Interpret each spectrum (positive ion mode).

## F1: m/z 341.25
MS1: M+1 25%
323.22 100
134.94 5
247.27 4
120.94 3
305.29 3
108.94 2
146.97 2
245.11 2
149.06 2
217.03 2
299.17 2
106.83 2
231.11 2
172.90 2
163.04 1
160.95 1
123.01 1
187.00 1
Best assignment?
Ion formula probably C23H33O2+. This spectrum alone may not be enough to confirm it. Eluted at 4712 s. Collision energy 35.

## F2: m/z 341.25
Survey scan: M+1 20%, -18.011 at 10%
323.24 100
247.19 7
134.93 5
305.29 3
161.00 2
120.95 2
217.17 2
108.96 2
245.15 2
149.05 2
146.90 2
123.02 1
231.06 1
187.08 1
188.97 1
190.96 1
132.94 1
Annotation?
Ion formula probably C23H33O2+. This spectrum alone may not be enough to confirm it. Eluted at 4739 s. Collision energy 35.

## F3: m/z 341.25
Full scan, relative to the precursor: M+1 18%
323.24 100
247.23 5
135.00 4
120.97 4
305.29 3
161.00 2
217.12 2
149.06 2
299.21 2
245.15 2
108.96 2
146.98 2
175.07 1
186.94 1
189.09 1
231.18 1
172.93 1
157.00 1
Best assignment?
Ion formula probably C23H33O2+. This spectrum alone may not be enough to confirm it. Eluted at 4797 s. Collision energy 35.

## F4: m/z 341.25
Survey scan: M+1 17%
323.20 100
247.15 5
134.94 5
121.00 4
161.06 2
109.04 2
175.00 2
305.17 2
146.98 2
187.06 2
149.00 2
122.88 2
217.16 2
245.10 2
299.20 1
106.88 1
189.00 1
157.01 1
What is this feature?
Ion formula probably C23H33O2+. This spectrum alone may not be enough to confirm it. Eluted at 4734 s. Collision energy 35.

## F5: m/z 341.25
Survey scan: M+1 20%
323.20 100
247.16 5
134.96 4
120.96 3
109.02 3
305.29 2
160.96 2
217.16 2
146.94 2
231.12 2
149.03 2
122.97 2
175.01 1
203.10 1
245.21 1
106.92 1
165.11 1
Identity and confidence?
Ion formula probably C23H33O2+. This spectrum alone may not be enough to confirm it. Eluted at 4774 s. Collision energy 35.

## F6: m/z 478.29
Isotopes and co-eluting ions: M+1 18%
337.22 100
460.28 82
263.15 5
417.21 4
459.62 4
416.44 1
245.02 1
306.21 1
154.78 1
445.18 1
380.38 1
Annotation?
Ion formula probably C23H45NO7P+. This spectrum alone may not be enough to confirm it. Eluted at 4782 s. Collision energy 35.

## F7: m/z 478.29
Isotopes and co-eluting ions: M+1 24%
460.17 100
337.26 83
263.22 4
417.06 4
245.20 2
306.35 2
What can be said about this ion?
Ion formula probably C23H45NO7P+. This spectrum alone may not be enough to confirm it. Eluted at 4787 s. Collision energy 35.

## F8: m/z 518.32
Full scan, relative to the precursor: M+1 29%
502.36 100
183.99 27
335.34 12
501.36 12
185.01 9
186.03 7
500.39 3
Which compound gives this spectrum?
Ion formula probably C26H49NO7P+. This spectrum alone may not be enough to confirm it. Eluted at 4659 s. Collision energy 35.

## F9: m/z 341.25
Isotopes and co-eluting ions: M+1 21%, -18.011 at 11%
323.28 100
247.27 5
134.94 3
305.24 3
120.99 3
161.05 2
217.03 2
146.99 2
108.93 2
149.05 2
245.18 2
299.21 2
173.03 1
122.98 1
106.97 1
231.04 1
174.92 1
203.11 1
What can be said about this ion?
Ion formula probably C23H33O2+. This spectrum alone may not be enough to confirm it. Eluted at 4770 s. Collision energy 35.

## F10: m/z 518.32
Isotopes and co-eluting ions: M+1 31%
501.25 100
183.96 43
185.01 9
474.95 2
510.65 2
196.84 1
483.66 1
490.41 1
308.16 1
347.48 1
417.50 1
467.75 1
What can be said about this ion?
Ion formula probably C26H49NO7P+. This spectrum alone may not be enough to confirm it. Eluted at 4762 s. Collision energy 35.

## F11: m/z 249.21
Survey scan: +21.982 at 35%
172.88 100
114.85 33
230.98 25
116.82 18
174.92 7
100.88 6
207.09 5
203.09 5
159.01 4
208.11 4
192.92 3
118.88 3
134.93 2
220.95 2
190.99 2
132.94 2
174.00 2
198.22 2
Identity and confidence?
Ion formula probably C13H29O4+. This spectrum alone may not be enough to confirm it. Eluted at 4771 s. Collision energy 35.

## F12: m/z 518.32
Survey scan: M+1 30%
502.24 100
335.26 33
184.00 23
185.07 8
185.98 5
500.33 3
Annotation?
Ion formula probably C26H49NO7P+. This spectrum alone may not be enough to confirm it. Eluted at 4691 s. Collision energy 35.

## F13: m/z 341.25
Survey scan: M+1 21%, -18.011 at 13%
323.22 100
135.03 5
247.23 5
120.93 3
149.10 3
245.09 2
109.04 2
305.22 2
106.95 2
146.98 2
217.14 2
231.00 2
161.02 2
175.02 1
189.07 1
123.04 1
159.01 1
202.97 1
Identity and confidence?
Ion formula probably C23H33O2+. This spectrum alone may not be enough to confirm it. Eluted at 4765 s. Collision energy 35.

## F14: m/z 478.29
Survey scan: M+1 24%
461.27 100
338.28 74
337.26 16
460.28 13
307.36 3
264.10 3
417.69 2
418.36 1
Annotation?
Ion formula probably C23H45NO7P+. This spectrum alone may not be enough to confirm it. Eluted at 4787 s. Collision energy 35.

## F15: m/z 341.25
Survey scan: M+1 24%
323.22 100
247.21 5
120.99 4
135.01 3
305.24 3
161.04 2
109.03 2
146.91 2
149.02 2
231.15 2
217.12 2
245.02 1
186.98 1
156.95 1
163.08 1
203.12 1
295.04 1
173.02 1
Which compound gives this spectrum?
Ion formula probably C23H33O2+. This spectrum alone may not be enough to confirm it. Eluted at 4649 s. Collision energy 35.

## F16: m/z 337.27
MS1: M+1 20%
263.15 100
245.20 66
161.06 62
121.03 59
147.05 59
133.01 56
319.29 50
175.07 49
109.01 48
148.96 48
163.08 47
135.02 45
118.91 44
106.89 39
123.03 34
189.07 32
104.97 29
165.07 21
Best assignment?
Ion formula probably C21H37O3+. This spectrum alone may not be enough to confirm it. Eluted at 4725 s. Collision energy 35.

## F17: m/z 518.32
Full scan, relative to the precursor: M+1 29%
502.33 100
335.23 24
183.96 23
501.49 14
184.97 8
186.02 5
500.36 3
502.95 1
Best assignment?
Ion formula probably C26H49NO7P+. This spectrum alone may not be enough to confirm it. Eluted at 4686 s. Collision energy 35.

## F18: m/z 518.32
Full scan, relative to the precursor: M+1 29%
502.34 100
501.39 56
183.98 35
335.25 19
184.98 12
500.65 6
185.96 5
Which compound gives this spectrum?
Ion formula probably C26H49NO7P+. This spectrum alone may not be enough to confirm it. Eluted at 4681 s. Collision energy 35.

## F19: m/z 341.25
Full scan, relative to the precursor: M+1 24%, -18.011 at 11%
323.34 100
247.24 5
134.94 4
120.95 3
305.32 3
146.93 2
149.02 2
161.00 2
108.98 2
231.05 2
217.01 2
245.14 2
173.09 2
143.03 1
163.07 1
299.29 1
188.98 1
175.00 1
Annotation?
Ion formula probably C23H33O2+. This spectrum alone may not be enough to confirm it. Eluted at 4802 s. Collision energy 35.

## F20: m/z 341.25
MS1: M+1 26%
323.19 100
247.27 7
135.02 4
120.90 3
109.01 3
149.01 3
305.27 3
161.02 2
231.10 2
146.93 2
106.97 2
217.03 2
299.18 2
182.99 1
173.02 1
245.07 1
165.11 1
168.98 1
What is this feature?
Ion formula probably C23H33O2+. This spectrum alone may not be enough to confirm it. Eluted at 4701 s. Collision energy 35.

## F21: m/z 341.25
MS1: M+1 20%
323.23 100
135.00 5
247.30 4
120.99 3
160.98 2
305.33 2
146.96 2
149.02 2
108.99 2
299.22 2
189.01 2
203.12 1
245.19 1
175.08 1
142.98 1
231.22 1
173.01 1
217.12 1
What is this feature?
Ion formula probably C23H33O2+. This spectrum alone may not be enough to confirm it. Eluted at 4645 s. Collision energy 35.

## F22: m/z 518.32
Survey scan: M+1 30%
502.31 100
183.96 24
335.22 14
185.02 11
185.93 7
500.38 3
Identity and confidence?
Ion formula probably C26H49NO7P+. This spectrum alone may not be enough to confirm it. Eluted at 4656 s. Collision energy 35.

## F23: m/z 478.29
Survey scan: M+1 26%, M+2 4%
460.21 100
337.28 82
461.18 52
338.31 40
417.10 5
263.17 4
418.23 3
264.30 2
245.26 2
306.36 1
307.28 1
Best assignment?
Ion formula probably C23H45NO7P+. This spectrum alone may not be enough to confirm it. Eluted at 4796 s. Collision energy 35.

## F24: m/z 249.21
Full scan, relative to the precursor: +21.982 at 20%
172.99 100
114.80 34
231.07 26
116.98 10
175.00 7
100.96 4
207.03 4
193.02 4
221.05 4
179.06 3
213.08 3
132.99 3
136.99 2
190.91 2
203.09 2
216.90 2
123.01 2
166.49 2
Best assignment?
Ion formula probably C13H29O4+. This spectrum alone may not be enough to confirm it. Eluted at 4778 s. Collision energy 35.

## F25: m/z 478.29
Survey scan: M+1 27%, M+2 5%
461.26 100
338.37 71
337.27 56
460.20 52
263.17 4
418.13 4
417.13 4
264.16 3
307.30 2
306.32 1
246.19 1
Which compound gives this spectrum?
Ion formula probably C23H45NO7P+. This spectrum alone may not be enough to confirm it. Eluted at 4792 s. Collision energy 35.

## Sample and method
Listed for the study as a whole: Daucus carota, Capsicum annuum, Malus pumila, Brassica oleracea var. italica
MS platform: LTQ-FT (Thermo Fisher Scientific)
This injection: tissue: shoot; isolate: KDRI2022_SE62_KP005; organism: Brassica rapa var. pekinensis
Dataset: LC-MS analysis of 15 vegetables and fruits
